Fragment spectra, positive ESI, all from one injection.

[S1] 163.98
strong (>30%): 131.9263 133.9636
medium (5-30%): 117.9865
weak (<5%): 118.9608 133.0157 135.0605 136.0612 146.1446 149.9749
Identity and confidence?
Likely inorganic or metal-containing ion. This scan alone may not settle the call. (p = 0.78). It comes off at 507 s.

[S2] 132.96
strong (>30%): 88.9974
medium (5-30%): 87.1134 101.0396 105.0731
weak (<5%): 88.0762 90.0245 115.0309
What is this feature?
Likely inorganic or metal-containing ion. This scan alone may not settle the call. (p = 0.78). It comes off at 508 s.

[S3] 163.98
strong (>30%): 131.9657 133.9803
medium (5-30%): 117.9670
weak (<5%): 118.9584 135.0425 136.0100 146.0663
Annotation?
Likely inorganic or metal-containing ion. This scan alone may not settle the call. (p = 0.78). It comes off at 508 s.

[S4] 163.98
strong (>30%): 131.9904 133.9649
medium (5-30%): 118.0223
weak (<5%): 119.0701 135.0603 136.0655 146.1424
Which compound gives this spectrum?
Likely inorganic or metal-containing ion. This scan alone may not settle the call. (p = 0.78). It comes off at 509 s.

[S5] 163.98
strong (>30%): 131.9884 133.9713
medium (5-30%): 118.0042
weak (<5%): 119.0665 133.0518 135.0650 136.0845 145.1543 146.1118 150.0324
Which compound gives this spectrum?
Likely inorganic or metal-containing ion. This scan alone may not settle the call. (p = 0.78). It comes off at 510 s.

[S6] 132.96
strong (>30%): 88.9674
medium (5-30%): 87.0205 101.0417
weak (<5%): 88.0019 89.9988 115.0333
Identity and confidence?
Likely inorganic or metal-containing ion. This scan alone may not settle the call. (p = 0.78). It comes off at 510 s.

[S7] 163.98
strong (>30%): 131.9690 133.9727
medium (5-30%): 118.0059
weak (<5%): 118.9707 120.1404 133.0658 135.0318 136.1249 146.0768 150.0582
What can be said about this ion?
Likely inorganic or metal-containing ion. This scan alone may not settle the call. (p = 0.78). It comes off at 511 s.

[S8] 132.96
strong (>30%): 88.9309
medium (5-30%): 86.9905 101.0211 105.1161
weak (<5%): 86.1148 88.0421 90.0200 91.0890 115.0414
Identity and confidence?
Likely inorganic or metal-containing ion. This scan alone may not settle the call. (p = 0.78). It comes off at 511 s.

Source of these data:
Mass spectrometer: LTQ Orbitrap Velos (Thermo Scientific)
Study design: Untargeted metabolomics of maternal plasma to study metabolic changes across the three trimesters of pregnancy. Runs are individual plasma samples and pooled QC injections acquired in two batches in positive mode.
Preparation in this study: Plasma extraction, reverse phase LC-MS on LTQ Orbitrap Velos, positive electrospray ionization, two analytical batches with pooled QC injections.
This injection: run type: pooled QC
Project: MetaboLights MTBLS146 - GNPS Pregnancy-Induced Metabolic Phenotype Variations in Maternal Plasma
Keywords: Homo sapiens
Accession: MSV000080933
